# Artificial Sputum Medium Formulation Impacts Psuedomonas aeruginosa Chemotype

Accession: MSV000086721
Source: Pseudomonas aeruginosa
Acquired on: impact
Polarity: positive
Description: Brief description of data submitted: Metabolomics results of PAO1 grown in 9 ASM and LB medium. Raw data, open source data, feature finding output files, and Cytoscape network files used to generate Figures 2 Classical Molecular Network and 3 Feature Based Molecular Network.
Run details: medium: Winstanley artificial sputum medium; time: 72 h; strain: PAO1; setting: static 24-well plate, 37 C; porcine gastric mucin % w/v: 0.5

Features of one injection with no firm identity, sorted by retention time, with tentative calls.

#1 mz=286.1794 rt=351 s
132.0461 [0.088]
144.0444 [0.083] "C9H6NO+"
158.0604 [0.318] "C10H8NO+"
159.0683 [0.487] "C10H9NO+•"
160.0746 [0.075]
162.0550 [0.104] "C9H8NO2+"
172.0751 [0.333] "C11H10NO+"
174.0540 [0.132] "C10H8NO2+"
175.0620 [0.354] "C10H9NO2+•"
184.0733 [0.143]
185.0808 [0.086]
186.0912 [0.103] "C12H12NO+"
188.0710 [0.127] "C11H10NO2+"
197.0780 [0.085]
198.0913 [0.115] "C13H12NO+"
210.0895 [0.080]
216.1028 [0.089] "C13H14NO2+"
286.1792 [1.000] "C18H24NO2+ precursor"
[M+H]+ of C18H23NO2; best candidate, uncertain: 1-hydroxy-2-(non-1-en-1-yl)quinolin-4-one, CCCCCCCC=Cc1cc(=O)c2ccccc2n1O. Class: Quinolines and derivatives. Estimated probability 0.56.
Possible structures for C18H23NO2 [M+H]+ (probability): 1-hydroxy-2-(non-1-en-1-yl)quinolin-4-one, CCCCCCCC=Cc1cc(=O)c2ccccc2n1O (0.56) | CCCCCC=CCc1c(C)c(O)c2ccccc2[n+]1[O-] (0.17) | something else (0.27)

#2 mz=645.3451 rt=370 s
169.0500 [0.055] "C8H9O4+"
183.0988 [0.110] "C8H16NaO3+"
184.0732 [0.051]
215.9870 [0.047]
232.0628 [0.058]
260.1667 [0.066]
268.1733 [0.047]
282.2852 [0.048]
315.1046 [0.379] "C12H20NaO8+"
333.1123 [0.046] "C21H17O4+"
353.2314 [0.528]
354.2353 [0.101]
396.2081 [0.052]
475.2130 [0.083] "C20H36NaO11+"
499.2893 [0.220]
500.2949 [0.119]
643.3839 [0.048]
645.3451 [1.000] "C30H54NaO13+ precursor"
C30H54NaO13+; most likely C30H54O13 as [M+Na]+. No structure assigned. Estimated probability 0.75.
Possible structures for C30H54O13 [M+Na]+ (probability): CCCCCCCC(CC(=O)O)OC(=O)CC(CCCCC)OC1OC(C)C(O)C(O)C1OC1OC(C)C(O)C(O)C1O (0.39) | CCCCCCCC(CC(=O)OC(CCCCC)CC(=O)O)OC1OC(C)C(O)C(O)C1OC1OC(C)C(O)C(O)C1O (0.05) | something else (0.56)

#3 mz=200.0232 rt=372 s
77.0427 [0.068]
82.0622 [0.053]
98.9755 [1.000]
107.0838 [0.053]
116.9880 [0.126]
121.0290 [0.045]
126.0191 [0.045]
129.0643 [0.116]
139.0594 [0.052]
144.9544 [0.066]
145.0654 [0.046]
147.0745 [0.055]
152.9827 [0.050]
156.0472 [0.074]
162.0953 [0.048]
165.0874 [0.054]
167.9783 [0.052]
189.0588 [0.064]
Likely inorganic or metal-containing ion. This scan alone may not settle the call. Estimated probability 0.78.

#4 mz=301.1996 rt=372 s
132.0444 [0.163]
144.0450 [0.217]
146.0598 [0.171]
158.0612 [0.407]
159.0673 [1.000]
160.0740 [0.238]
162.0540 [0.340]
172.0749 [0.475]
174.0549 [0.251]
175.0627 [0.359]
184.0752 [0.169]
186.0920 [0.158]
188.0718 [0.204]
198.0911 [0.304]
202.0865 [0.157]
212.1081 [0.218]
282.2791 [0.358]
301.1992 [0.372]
Ion formula probably C19H26NO2+. What was isolated is the M+1 isotope of that ion. Estimated probability 0.65.

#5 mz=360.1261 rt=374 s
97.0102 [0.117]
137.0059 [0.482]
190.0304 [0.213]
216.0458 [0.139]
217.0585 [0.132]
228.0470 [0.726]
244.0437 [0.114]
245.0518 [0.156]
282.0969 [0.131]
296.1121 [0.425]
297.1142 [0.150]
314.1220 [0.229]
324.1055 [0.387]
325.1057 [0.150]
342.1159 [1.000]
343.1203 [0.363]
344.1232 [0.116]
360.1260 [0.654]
Losses from the precursor: H2O to 342.1159, 2 H2O to 324.1055, CH2O2 to 314.1220.

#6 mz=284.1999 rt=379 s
146.0612 [0.039]
158.0605 [0.042] "C10H8NO+"
159.0673 [0.711] "C10H9NO+•"
160.0742 [0.182]
172.0751 [0.232] "C11H10NO+"
173.0828 [0.048]
175.0622 [0.109]
184.0760 [0.050] "C12H10NO+"
185.0828 [0.029]
186.0549 [0.035]
186.0898 [0.078]
198.0918 [0.082] "C13H12NO+"
199.0976 [0.044]
200.1063 [0.042] "C13H14NO+"
284.1996 [1.000] "C19H26NO+ precursor"
C19H26NO+; most likely C19H25NO as [M+H]+. No structure assigned. Class: Quinolines and derivatives. Estimated probability 0.89.
Possible structures for C19H25NO [M+H]+ (probability): CCCCCCCC=CCc1cc(=O)c2ccccc2[nH]1 (in silico) (0.10) | something else (0.90)

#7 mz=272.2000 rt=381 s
159.0677 [0.245] "C10H9NO+•"
160.0724 [0.034]
172.0749 [0.116] "C11H10NO+"
173.0811 [0.029]
184.0748 [0.016]
185.0804 [0.021]
186.0884 [0.022]
270.1849 [0.011]
272.1999 [1.000] "C18H26NO+ precursor"
[M+H]+ of C18H25NO; probably 2-Nonylquinolin-4(1h)-One, CCCCCCCCCc1cc(=O)c2ccccc2[nH]1 or a near isomer. Class: Quinolines and derivatives. Estimated probability 0.83.
Possible structures for C18H25NO [M+H]+ (probability): 2-Nonylquinolin-4(1h)-One, CCCCCCCCCc1cc(=O)c2ccccc2[nH]1 (0.33) | 3-methyl-2-octyl-1H-quinolin-4-one, CCCCCCCCc1[nH]c2ccccc2c(=O)c1C (0.04) | something else (0.63)

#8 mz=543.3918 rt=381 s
270.1844 [0.272] "C18H24NO+"
271.1877 [0.067]
272.2002 [1.000] "C18H26NO+"
273.2033 [0.187]
Ion formula probably C36H51N2O2+. Estimated probability 0.82.

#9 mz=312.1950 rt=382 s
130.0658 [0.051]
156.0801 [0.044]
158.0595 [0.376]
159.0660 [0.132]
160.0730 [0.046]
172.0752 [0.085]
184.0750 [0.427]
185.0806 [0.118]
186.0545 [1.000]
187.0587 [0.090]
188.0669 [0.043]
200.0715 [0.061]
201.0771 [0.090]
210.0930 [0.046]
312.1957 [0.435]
Ranked ion formulas (unconfirmed): C20H26NO2+, score 0.86. The first would be C20H25NO2 as [M+H]+. If C20H26NO2+: fragment formulas: 200.0715 C12H10NO2+, 186.0545 C11H8NO2+, 184.0750 C12H10NO+, 172.0752 C11H10NO+, 158.0595 C10H8NO+, 156.0801 C11H10N+, 130.0658 C9H8N+.

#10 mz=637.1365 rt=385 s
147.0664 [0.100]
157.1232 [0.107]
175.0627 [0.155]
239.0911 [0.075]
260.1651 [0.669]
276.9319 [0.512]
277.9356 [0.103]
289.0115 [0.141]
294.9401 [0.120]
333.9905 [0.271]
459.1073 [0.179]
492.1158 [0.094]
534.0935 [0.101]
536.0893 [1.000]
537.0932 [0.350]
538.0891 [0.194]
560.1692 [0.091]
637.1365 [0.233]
Ranked ion formulas (unconfirmed): C20H31N4NaO16P+, score 0.17.

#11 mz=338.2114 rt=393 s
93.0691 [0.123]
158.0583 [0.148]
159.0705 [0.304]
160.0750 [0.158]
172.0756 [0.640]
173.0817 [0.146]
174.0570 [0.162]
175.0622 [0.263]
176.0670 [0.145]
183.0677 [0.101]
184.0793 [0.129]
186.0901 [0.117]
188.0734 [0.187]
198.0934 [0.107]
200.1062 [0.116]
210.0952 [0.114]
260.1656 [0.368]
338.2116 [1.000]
The ion is C22H28NO2+.

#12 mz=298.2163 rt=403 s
158.0590 [0.023]
159.0680 [0.487] "C10H9NO+•"
160.0724 [0.078]
172.0756 [0.423] "C11H10NO+"
173.0822 [0.115]
184.0755 [0.054] "C12H10NO+"
185.0815 [0.053]
186.0902 [0.050]
198.0911 [0.027] "C13H12NO+"
200.1062 [0.021] "C13H14NO+"
298.2163 [1.000] "C20H28NO+ precursor"
Tentatively CCCCCCCCC=CCc1cc(=O)c2ccccc2[nH]1 or a related isomer (C20H27NO, [M+H]+). Class: Quinolines and derivatives. Estimated probability 0.53.
Possible structures for C20H27NO [M+H]+ (probability): CCCCCCCCC=CCc1cc(=O)c2ccccc2[nH]1 (0.53) | 2-[(E)-dec-1-enyl]-1-methylquinolin-4-one, CCCCCCCCC=Cc1cc(=O)c2ccccc2n1C (0.06) | 2-octyl-1-prop-1-enylquinolin-4-one, CC=Cn1c(CCCCCCCC)cc(=O)c2ccccc21 (0.04) | something else (0.37)

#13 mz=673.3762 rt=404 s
169.0468 [0.018] "C6H10NaO4+"
211.1301 [0.048] "C10H20NaO3+"
315.1048 [0.216] "C12H20NaO8+"
316.1089 [0.023]
333.1163 [0.030]
357.1896 [0.028]
381.2611 [0.282] "C20H38NaO5+"
382.2659 [0.062]
503.2469 [0.113]
504.2520 [0.020]
527.3179 [0.112] "C26H48NaO9+"
528.3222 [0.034]
673.3769 [1.000] "C32H58NaO13+ precursor"
Tentatively Rha-Rha-C10-C10, CCCCCCCC(CC(=O)O)OC(=O)CC(CCCCCCC)OC1OC(C)C(O)C(O)C1OC1OC(C)C(O)C(O)C1O or a related isomer (C32H58O13, [M+Na]+). Class: Fatty Acyls. Estimated probability 0.67.
Possible structures for C32H58O13 [M+Na]+ (probability): Rha-Rha-C10-C10, CCCCCCCC(CC(=O)O)OC(=O)CC(CCCCCCC)OC1OC(C)C(O)C(O)C1OC1OC(C)C(O)C(O)C1O (0.67) | CCCCCCCC(CC(=O)O)OC(=O)CC(CCCCCCC)OC1OC(C)C(O)C(OC2OC(C)C(O)C(O)C2O)C1O (0.06) | CCCCCCCC(CC(=O)O)OC(=O)CC(CCCCCCC)OC1(OC2OC(C)C(O)C(O)C2O)COC(C)C(O)C1O (0.05) | CCCCCC(C)C(CC(=O)O)OC(=O)CC(OC1OC(C)C(O)C(O)C1OC1OC(C)C(O)C(O)C1O)C(C)CCCCC (0.04) | something else (0.18)

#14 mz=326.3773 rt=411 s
184.2060 [0.022] "C12H26N+"
186.2212 [0.252] "C12H28N+"
187.2244 [0.032]
326.3776 [1.000] "C22H48N+ precursor"
[M]+ of C22H48N; probably Didecyl-dimethylammonium, CCCCCCCCCC[N+](C)(C)CCCCCCCCCC or a near isomer. Class: Organonitrogen compounds. Estimated probability 0.81.
Possible structures for C22H48N [M]+ (probability): Didecyl-dimethylammonium, CCCCCCCCCC[N+](C)(C)CCCCCCCCCC (0.81) | something else (0.19)

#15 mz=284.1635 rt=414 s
146.0605 [0.428] "C9H8NO+"
147.0630 [0.043]
174.0548 [0.329] "C10H8NO2+"
175.0618 [0.624] "C10H9NO2+•"
176.0689 [0.084]
184.0759 [0.041] "C12H10NO+"
185.0827 [0.072]
186.0545 [1.000] "C11H8NO2+"
188.0688 [0.128]
189.0782 [0.065]
199.0621 [0.260] "C12H9NO2+•"
200.0696 [0.202] "C12H10NO2+"
201.0771 [0.080]
202.0850 [0.121]
212.0719 [0.100]
213.0778 [0.056]
227.0956 [0.070]
284.1641 [0.384] "C18H22NO2+ precursor"
Ion formula probably C18H22NO2+. This spectrum alone may not be enough to confirm it. Estimated probability 0.53.
